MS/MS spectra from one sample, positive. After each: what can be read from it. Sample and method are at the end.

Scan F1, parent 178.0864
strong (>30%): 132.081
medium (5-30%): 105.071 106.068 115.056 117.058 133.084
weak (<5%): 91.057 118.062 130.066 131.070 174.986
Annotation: Neutral losses: CH2O2 to 132.081. Candidate ion formulas, none certain: C10H12NO2+ 0.94. The first would be C10H11NO2 as [M+H]+. Under C10H12NO2+: fragments: 132.081 C9H10N+, 130.066 C9H8N+. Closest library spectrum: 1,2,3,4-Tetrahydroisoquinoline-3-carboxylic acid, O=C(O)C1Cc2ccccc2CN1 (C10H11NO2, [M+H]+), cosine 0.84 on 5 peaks; too weak to name it. Eluted at 3.1 min.

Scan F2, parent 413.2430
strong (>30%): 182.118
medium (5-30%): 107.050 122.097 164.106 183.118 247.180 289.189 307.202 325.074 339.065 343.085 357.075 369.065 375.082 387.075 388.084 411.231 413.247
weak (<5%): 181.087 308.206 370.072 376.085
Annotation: Low-mass fragments fit 122.097 C8H12N+, 107.050 C7H7O+. Eluted at 3.7 min.

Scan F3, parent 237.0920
strong (>30%): 144.056 165.069 [C13H9+ (C3H4O2 lost)] 190.078 [C15H10+•] 191.086 [C15H11+ (CH2O2 lost)] 194.074 218.074 [C16H10O+•] 219.080 [C16H11O+ (H2O lost)] 229.077
medium (5-30%): 131.050 [C9H7O+ (C7H6O lost)] 143.049 [C10H7O+ (C6H6O lost)] 145.066 [C10H9O+ (C6H4O lost)] 166.075 167.084 181.064 [C13H9O+ (C3H4O lost)] 189.070 [C15H9+ (CH4O2 lost)] 192.088 201.069 [C16H9+ (2 H2O lost)] 202.074 205.067 209.092 220.084 237.090 [precursor]
Annotation: Tentative composition C16H13O2+. This spectrum alone may not be enough to confirm it. Estimated probability 0.75. Eluted at 4.8 min.

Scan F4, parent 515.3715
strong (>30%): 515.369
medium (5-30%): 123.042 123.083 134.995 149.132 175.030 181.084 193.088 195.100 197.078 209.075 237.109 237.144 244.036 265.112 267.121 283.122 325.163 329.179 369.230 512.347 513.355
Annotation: Tentative composition C30H52NaO5+. Eluted at 6.0 min.

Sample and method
Organism or sample type: Ceratotherium simum simum
Acquired on: maXis
Study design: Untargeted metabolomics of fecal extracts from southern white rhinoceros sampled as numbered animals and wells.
Extract: methanol
Method: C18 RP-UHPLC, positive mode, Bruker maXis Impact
Material: feces
Title: SD Zoo - TheWilds - Maxis
